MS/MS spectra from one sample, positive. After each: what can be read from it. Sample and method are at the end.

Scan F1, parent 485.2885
0-5%:
83.0860 [C6H11+] 89.0604 133.0867 147.0449 184.0754 239.2400 268.1570 291.1063 316.2451 343.2517 393.2474
5-25%:
81.0710 85.1023 95.0865 [C7H11+] 98.9853 109.1026 155.0113 [C3H8O5P+] 449.2747
25-60%:
314.2767
60-100%:
313.2729 [C19H37O3+]
A weak lead: LPG 16:0, C22H45O9P, [M+H]+. A better scan would help confirm this. Eluted at 312 s.

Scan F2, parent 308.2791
0-5%:
79.0550 [C6H7+] 81.0340 83.0864 [C6H11+] 105.0709 [C8H9+] 107.0712 [C4H11O3+] 135.1181 137.0970 [C9H13O+] 143.1076 149.1335 [C11H17+] 159.1181 165.1295 172.9703 185.9718 187.1492 261.8826 306.6799
5-25%:
81.0708 [C6H9+] 90.0638 93.0709 [C7H9+] 95.0863 [C7H11+] 97.1019 [C7H13+] 107.0865 [C8H11+] 109.1026 121.1025 133.1023 220.9091 269.2126 291.2571
25-60%:
85.1022 [C6H13+] 133.0861 151.0968 [C6H15O4+] 277.2158
60-100%:
89.0598
Tentative composition C16H38NO4+. Another ion of the same compound would help confirm this. Eluted at 313 s.

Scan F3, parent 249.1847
0-5%:
79.0549 109.1020 [C8H13+] 121.1029 125.0919 133.0657 [C9H9O+] 149.0248 161.0974
5-25%:
81.0708 [C6H9+] 124.0885 137.0596 [C8H9O2+] 138.0567 194.1288
60-100%:
193.1224 [C12H17O2+ from *c1cc(C(C)=O)cc(C(C)(C)C)c1O] 249.1848 [C16H25O2+ precursor]
Likely 3',5'-Bis(tert-butyl)-4'-hydroxyacetophenone, CC(=O)c1cc(C(C)(C)C)c(O)c(C(C)(C)C)c1 (C16H24O2, [M+H]+). Eluted at 314 s.
Candidates for C16H24O2 [M+H]+, with the chance of each: 3',5'-Bis(tert-butyl)-4'-hydroxyacetophenone, CC(=O)c1cc(C(C)(C)C)c(O)c(C(C)(C)C)c1 0.82; 1-(3,5-dibutyl-4-hydroxyphenyl)ethanone, CCCCc1cc(C(C)=O)cc(CCCC)c1O 0.04; something else 0.14

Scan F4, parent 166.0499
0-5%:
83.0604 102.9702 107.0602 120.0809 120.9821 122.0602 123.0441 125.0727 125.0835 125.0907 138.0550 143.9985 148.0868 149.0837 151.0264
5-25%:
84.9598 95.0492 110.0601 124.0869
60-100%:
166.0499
Likely formula C8H7NO3 ([M+H]+, ion C8H8NO3+). Eluted at 315 s.

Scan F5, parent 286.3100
0-5%:
165.1160
5-25%:
83.0857 [C6H11+] 97.1011 [C7H13+] 268.2724 286.3100 [C18H40NO+ precursor]
25-60%:
269.3032
60-100%:
268.2995 [C18H38N+ (loss of H2O)]
[M+H]+ of C18H39NO; a weak lead is 1-aminooctadecan-4-ol, CCCCCCCCCCCCCCC(O)CCCN or something close to it. Eluted at 316 s.

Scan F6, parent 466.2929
0-5%:
79.0545 91.0543 105.0699 107.0855 119.0856 121.1011 [C9H13+] 123.1169 [C9H15+] 133.1013 135.1168 147.1170 161.1325 187.0365 245.2260 263.2367 [C18H31O+] 339.2806 447.3466
5-25%:
81.0700 [C6H9+] 83.0856 [C6H11+] 93.0699 [C7H9+] 95.0855 [C7H11+] 97.1012 [C7H13+] 109.1012 [C8H13+] 112.9998 [CH6O4P+]
25-60%:
169.0260 [C4H10O5P+] 338.2768
60-100%:
337.2733 [C21H37O3+]
[M+NH4]+ of C22H41O7P; a weak lead is CCCCCC=CCC=CCCCCCCCC(=O)OCC(O)COP(=O)(O)OC or something close to it. Class: Glycerophospholipids. Eluted at 316 s.
Candidates for C22H41O7P [M+NH4]+, with the chance of each: CCCCCC=CCC=CCCCCCCCC(=O)OCC(O)COP(=O)(O)OC 0.52; CCCCCC=CCC=CCCCCCCCC(=O)OC(CO)COP(=O)(O)OC (in silico) 0.04; something else 0.44

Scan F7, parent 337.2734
0-5%:
82.0735 83.0499 [C5H7O+] 96.0888 99.0814 [C6H11O+] 110.1057 111.0816 111.1181 123.0819 125.0973 151.1504 163.1504 245.2298
5-25%:
79.0544 [C6H7+] 83.0857 [C6H11+] 91.0543 [C7H7+] 93.0700 [C7H9+] 97.0647 [C6H9O+] 97.1012 [C7H13+] 105.0700 [C8H9+] 107.0856 [C8H11+] 119.0856 [C9H11+] 121.1013 [C9H13+] 123.1169 [C9H15+] 133.1011 [C10H13+] 135.1168 [C10H15+] 137.1324 [C10H17+] 147.1169 [C11H15+] 149.1325 [C11H17+] 161.1326 [C12H17+] 175.1484 [C13H19+] 263.2368 [C18H31O+ (loss of C3H6O2)] 293.1742
25-60%:
81.0701 [C6H9+] 109.1012 [C8H13+]
60-100%:
95.0856 [C7H11+] 337.2733 [C21H37O3+ precursor]
A weak lead: MG 18:2, C21H38O4, [M+H-H2O]+. Eluted at 318 s.

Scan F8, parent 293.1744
5-25%:
79.0544 [C6H7+] 81.0701 [C6H9+] 83.0864 [C6H11+] 90.9768 91.0552 [C7H7+] 93.0698 [C7H9+] 95.0491 [C6H7O+] 95.0855 [C7H11+] 107.0857 [C8H11+] 109.1012 [C8H13+] 111.0443 [C6H7O2+] 121.1011 [C9H13+] 123.1183 131.0855 [C10H11+] 133.1030 135.1185 137.0961 [C9H13O+] 143.0873 147.1168 [C11H15+] 149.0982 149.1346 151.1118 [C10H15O+] 153.0546 [C8H9O3+] 161.1348 171.1190 191.1070 [C12H15O2+] 219.1019 [C13H15O3+ (loss of C4H10O)] 237.0897 238.1154 251.1320
25-60%:
105.0699 [C8H9+] 181.0496 [C9H9O4+] 209.1173 [C12H17O3+ (loss of C5H8O)] 277.2157
60-100%:
237.1121 [C13H17O4+ (loss of C4H8)] 293.1745 [C17H25O4+ precursor]
Tentative composition C17H25O4+. Eluted at 318 s.

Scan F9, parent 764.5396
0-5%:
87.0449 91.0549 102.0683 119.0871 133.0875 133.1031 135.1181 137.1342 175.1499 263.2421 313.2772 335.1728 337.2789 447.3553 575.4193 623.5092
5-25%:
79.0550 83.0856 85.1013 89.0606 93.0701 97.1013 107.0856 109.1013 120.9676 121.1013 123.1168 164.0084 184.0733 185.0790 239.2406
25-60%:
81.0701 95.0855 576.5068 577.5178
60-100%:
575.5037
By mass alone: 123.1168 C9H15+, 121.1013 C9H13+, 109.1013 C8H13+, 107.0856 C8H11+, 97.1013 C7H13+, 95.0855 C7H11+, 93.0701 C7H9+, 85.1013 C6H13+, 83.0856 C6H11+, 81.0701 C6H9+, 79.0550 C6H7+. Eluted at 318 s.

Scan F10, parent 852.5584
0-5%:
86.0973 91.0551 96.0897 105.0713 119.0872 133.1014 [C10H13+] 135.1187 137.1344 146.9832 147.1186 149.1340 151.1497 161.1347 239.2372 [C16H31O+] 263.2371 [C18H31O+] 313.2788 447.3464 [C28H47O4+] 575.3757
5-25%:
79.0544 [C6H7+] 83.0857 [C6H11+] 85.1013 [C6H13+] 93.0700 [C7H9+] 97.1013 [C7H13+] 107.0855 [C8H11+] 109.1013 [C8H13+] 121.1014 [C9H13+] 123.1168 [C9H15+] 184.0734 [C5H15NO4P+]
25-60%:
81.0701 [C6H9+] 95.0856 [C7H11+] 576.5072 577.5164
60-100%:
575.5036 [C37H67O4+]
Likely formula C43H79O13P ([M+NH4]+, ion C43H83NO13P+). Class: Glycerophospholipids. Eluted at 319 s.

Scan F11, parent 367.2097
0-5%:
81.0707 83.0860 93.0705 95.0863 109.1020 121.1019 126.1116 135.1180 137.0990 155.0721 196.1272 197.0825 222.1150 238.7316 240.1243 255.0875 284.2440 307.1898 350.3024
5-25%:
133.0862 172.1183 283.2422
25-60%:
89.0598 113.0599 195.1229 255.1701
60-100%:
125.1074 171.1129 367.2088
Tentative composition C18H32NaO6+. This spectrum alone may not be enough to confirm it. Eluted at 320 s.

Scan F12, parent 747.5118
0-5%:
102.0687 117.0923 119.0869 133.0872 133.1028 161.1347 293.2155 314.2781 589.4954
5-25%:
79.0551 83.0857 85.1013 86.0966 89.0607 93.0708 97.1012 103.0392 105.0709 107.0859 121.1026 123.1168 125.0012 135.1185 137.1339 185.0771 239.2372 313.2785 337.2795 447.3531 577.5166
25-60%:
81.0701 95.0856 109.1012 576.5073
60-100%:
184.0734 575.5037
By mass alone: 123.1168 C9H15+, 109.1012 C8H13+, 107.0859 C8H11+, 103.0392 C4H7O3+, 97.1012 C7H13+, 95.0856 C7H11+, 86.0966 C5H12N+, 85.1013 C6H13+, 83.0857 C6H11+, 81.0701 C6H9+. Eluted at 320 s.

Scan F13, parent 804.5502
0-5%:
79.0544 83.0857 93.0699 107.0855 109.1014 [C8H13+] 121.1011 123.1170 465.2378 600.5074 601.5172
5-25%:
81.0701 [C6H9+] 95.0856 [C7H11+] 184.0734 599.5034 622.4892 623.4999 745.4780 [C41H71NaO8P+ (loss of C3H9N)] 746.4815 747.4922 [C41H73NaO8P+ (loss of C3H7N)] 804.5507 [C44H80NNaO8P+ precursor]
25-60%:
86.0965 [C5H12N+] 621.4856
60-100%:
146.9818 [C2H5NaO4P+]
A weak lead: PC 36:4, C44H80NO8P, [M+Na]+. Eluted at 320 s.

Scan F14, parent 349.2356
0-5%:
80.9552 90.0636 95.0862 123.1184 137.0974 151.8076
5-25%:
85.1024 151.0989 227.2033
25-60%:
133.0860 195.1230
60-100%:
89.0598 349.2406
By mass alone: 133.0860 C6H13O3+, 95.0862 C7H11+, 89.0598 C4H9O2+. Commonly read as 133.0860 (polyethylene glycol unit), 89.0598 (polyethylene glycol unit), though other structures fit. Eluted at 320 s.

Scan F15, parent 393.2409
0-5%:
133.0877 150.0286 156.0159 195.1249
5-25%:
81.0701 [C6H9+] 83.0857 [C6H11+] 85.1014 [C6H13+] 89.0598 [C4H9O2+] 95.0856 [C7H11+] 97.1014 [C7H13+] 109.1013 [C8H13+] 123.1168 [C9H15+] 149.0238 [C8H5O3+] 227.2012 [C14H27O2+] 239.2370 [C16H31O+]
25-60%:
98.9843 [H4O4P+]
60-100%:
155.0105 [C3H8O5P+]
Ion formula C19H38O6P+; adduct and structure open. Class: Glycerophospholipids. Eluted at 320 s.

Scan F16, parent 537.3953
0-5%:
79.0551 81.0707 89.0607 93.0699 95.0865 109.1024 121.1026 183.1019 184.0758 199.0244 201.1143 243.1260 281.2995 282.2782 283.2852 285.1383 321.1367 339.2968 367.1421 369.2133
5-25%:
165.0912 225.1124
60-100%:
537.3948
Tentative composition C30H58NaO4S+. A better scan would help confirm this. Eluted at 321 s.

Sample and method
Source: Zea mays
MS platform: Q-Exactive
Preparation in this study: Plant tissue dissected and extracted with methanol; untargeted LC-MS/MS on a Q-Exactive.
Material: corn plant tissue
Extract: methanol
Treatment: untreated control
Title: Corn-Bacillus Interaction V
